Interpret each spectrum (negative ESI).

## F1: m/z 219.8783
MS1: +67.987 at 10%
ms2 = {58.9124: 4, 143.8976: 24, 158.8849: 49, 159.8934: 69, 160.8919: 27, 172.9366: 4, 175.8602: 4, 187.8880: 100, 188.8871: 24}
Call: Reads as inorganic or metal-containing ion. Eluted at 1183 s. Energy setting: 21.5.

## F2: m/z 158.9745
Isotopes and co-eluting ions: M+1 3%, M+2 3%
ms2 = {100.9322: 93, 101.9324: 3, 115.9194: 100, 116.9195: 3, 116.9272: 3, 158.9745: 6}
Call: Reads as inorganic or metal-containing ion. Eluted at 1181 s. Energy setting: 21.5.

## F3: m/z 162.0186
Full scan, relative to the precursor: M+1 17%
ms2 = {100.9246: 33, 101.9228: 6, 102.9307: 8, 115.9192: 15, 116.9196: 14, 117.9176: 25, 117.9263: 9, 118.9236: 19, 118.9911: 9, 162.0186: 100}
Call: Reads as inorganic or metal-containing ion. Eluted at 1180 s. Energy setting: 21.5.

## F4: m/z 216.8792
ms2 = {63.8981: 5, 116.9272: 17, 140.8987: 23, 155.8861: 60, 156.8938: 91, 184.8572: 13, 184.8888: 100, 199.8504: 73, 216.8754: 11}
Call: Reads as inorganic or metal-containing ion. The spectrum may be mixed. Eluted at 1183 s. Energy setting: 21.5.

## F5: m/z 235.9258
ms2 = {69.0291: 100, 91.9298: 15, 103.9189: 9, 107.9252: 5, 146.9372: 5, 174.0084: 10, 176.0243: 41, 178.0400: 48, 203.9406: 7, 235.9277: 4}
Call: Reads as inorganic or metal-containing ion. A better scan would help confirm this. The spectrum may be mixed. Eluted at 1182 s. Energy setting: 21.5.

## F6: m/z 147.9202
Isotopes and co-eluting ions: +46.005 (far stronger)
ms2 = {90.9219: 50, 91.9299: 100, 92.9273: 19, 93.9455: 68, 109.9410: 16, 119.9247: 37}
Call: Reads as inorganic or metal-containing ion. Eluted at 1177 s. Energy setting: 21.5.

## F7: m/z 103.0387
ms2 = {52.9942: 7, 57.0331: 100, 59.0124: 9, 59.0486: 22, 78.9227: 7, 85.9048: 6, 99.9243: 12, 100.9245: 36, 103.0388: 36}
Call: Precursor loses CH2O2 to 57.0331. The spectrum may be mixed. Eluted at 1175 s. Energy setting: 21.5.

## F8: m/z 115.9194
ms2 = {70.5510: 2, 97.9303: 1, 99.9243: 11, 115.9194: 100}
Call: Reads as inorganic or metal-containing ion. A better scan would help confirm this. Eluted at 1174 s. Energy setting: 21.5.

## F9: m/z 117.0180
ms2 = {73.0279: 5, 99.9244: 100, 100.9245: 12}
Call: Reads as inorganic or metal-containing ion. A better scan would help confirm this. The spectrum may be mixed. Eluted at 1175 s. Energy setting: 21.5.

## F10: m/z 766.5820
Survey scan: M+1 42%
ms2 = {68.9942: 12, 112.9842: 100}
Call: Tentative composition C42H81NNaO9-. This ion alone may not settle the call. Eluted at 1174 s. Energy setting: 21.5.

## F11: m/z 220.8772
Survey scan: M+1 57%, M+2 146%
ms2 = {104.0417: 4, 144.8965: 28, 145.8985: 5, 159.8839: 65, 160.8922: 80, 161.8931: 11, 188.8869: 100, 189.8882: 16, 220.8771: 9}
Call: Reads as inorganic or metal-containing ion. Eluted at 1183 s. Energy setting: 21.5.

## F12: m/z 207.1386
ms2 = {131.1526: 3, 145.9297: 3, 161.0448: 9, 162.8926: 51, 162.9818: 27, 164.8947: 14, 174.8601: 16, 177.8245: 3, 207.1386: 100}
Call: Reads as inorganic or metal-containing ion. The spectrum may be mixed. Eluted at 1174 s. Energy setting: 21.5.

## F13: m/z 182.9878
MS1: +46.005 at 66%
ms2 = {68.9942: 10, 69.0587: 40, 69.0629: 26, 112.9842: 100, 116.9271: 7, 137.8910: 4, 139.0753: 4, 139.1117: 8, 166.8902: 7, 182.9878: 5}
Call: Reads as inorganic or metal-containing ion. A better scan would help confirm this. Eluted at 1183 s. Energy setting: 21.5.

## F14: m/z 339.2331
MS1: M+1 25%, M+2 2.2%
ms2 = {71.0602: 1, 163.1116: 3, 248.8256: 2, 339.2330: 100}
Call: Tentative composition C23H31O2-. Eluted at 1175 s. Energy setting: 21.5.

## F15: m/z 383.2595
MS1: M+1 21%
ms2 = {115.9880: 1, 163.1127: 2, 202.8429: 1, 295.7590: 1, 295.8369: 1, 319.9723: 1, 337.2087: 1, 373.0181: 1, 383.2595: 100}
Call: Ion formula C25H35O3-; adduct and structure open. A better scan would help confirm this. Eluted at 1178 s. Energy setting: 21.5.

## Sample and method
Source: Solanum lycopersicum
MS platform: Thermo Q Exactive Plus Orbitrap
Method: C30 reversed phase, negative mode
Strain: Moneymaker
Treatment: hypoxia (48 h waterlogging)
Material: roots
Extract: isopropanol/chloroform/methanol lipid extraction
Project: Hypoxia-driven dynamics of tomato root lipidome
